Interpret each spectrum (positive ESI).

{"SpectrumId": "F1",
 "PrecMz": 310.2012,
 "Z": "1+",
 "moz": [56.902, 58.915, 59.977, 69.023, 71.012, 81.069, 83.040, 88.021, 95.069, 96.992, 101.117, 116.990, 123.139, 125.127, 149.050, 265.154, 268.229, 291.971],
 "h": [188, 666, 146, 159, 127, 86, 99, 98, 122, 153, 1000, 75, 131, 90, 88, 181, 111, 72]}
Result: Not annotated. Elutes at 51.3 min.

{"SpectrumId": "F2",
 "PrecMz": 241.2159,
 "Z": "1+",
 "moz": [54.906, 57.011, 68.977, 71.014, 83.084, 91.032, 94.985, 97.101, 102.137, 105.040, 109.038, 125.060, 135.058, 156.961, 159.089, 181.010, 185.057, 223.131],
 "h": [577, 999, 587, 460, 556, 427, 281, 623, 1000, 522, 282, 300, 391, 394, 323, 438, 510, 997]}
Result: Unknown. Elutes at 51.3 min.

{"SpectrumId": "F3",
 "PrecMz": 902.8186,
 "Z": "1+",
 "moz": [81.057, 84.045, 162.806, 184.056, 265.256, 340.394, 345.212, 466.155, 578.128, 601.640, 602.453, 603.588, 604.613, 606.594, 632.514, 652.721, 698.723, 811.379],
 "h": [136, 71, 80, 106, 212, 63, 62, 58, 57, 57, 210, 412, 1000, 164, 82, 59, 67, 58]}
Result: Best ion formula, uncertain: C57H108NO6+. Elutes at 51.3 min.
Peaks:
- m/z 340.394 C23H50N+

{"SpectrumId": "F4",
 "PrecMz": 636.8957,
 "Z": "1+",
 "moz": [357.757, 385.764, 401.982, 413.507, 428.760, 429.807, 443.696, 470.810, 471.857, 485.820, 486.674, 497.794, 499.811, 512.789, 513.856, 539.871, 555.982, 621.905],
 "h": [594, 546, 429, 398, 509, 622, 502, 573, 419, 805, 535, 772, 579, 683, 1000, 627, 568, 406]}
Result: Likely inorganic or metal-containing ion. Elutes at 51.3 min.

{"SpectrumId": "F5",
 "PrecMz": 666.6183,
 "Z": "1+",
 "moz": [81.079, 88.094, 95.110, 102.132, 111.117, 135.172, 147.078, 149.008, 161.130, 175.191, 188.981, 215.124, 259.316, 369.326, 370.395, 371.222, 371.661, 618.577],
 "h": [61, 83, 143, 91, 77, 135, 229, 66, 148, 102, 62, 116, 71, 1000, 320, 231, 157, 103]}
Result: The ion is C45H80NO2+. This scan alone may not settle the call. Some main peaks are unassigned, so the spectrum may be mixed. Elutes at 51.3 min.

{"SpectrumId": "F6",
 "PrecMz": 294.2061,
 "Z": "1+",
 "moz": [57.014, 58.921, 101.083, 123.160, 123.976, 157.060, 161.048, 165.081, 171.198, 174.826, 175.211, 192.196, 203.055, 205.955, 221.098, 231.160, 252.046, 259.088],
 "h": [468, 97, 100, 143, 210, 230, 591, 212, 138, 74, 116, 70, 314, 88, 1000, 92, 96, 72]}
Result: Best ion formula, uncertain: C17H28NO3+. Some main peaks are unassigned, so the spectrum may be mixed. Elutes at 51.3 min.

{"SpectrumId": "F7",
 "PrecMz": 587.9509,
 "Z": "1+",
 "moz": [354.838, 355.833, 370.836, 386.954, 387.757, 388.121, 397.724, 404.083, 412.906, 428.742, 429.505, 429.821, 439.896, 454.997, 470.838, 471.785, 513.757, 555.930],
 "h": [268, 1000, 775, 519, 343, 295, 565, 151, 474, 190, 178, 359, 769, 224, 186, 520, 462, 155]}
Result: Likely inorganic or metal-containing ion. Elutes at 51.3 min.

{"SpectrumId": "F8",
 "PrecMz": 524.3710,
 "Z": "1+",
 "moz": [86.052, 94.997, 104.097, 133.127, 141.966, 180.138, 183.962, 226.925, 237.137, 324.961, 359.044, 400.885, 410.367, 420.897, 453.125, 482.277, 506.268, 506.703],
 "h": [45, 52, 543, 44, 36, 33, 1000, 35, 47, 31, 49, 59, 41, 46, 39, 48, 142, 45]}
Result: Best ion formula, uncertain: C26H55NO7P+. Elutes at 51.3 min.

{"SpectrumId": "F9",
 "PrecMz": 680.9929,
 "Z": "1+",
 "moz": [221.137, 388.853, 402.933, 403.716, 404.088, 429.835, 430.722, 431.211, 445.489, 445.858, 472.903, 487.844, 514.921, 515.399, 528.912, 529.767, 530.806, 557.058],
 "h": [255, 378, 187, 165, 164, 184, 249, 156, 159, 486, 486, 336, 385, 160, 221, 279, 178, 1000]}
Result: Likely inorganic or metal-containing ion. Elutes at 51.3 min.

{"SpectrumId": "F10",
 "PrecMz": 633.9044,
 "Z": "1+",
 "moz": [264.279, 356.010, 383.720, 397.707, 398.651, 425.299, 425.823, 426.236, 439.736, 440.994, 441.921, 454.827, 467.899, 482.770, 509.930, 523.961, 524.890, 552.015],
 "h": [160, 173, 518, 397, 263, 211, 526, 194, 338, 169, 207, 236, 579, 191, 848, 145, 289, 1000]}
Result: Likely inorganic or metal-containing ion. Elutes at 51.4 min.

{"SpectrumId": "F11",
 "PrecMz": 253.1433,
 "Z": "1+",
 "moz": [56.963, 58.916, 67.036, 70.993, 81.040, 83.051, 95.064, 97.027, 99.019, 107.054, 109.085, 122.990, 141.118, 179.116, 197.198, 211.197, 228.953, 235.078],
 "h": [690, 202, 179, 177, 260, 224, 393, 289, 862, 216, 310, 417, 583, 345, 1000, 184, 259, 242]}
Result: Not annotated. Elutes at 51.4 min.

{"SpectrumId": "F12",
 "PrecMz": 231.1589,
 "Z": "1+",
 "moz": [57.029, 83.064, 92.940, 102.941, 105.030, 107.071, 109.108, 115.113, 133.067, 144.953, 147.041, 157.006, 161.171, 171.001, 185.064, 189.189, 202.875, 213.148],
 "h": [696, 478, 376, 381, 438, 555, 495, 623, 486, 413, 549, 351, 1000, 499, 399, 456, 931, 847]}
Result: Best ion formula, uncertain: C12H23O4+. Elutes at 51.4 min.

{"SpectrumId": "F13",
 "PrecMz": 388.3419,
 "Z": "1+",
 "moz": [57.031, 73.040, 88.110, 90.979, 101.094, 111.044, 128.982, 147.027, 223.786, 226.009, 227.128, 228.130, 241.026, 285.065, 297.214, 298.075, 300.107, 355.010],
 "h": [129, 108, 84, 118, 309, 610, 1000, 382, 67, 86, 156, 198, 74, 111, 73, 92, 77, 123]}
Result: Best ion formula, uncertain: C22H46NO4+. Some main peaks are unassigned, so the spectrum may be mixed. Elutes at 51.4 min.

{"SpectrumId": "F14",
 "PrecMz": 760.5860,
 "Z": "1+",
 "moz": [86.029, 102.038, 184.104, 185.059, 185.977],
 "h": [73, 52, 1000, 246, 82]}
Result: The ion is C42H83NO8P+. This scan alone may not settle the call. Some main peaks are unassigned, so the spectrum may be mixed. Elutes at 51.4 min.

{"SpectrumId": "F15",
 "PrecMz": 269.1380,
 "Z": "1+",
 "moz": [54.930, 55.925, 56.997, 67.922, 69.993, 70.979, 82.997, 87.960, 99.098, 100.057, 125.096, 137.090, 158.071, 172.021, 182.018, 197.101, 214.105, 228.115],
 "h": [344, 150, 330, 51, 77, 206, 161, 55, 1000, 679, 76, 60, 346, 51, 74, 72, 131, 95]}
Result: Not annotated. Elutes at 51.4 min.

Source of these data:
Organism or sample type: Homo sapiens
MS platform: Orbitrap Eclipse
Study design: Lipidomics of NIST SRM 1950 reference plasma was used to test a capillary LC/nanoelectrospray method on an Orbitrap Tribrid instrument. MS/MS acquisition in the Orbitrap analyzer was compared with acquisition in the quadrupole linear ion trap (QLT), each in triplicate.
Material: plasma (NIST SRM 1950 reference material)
Method: MS/MS in quadrupole linear ion trap
Data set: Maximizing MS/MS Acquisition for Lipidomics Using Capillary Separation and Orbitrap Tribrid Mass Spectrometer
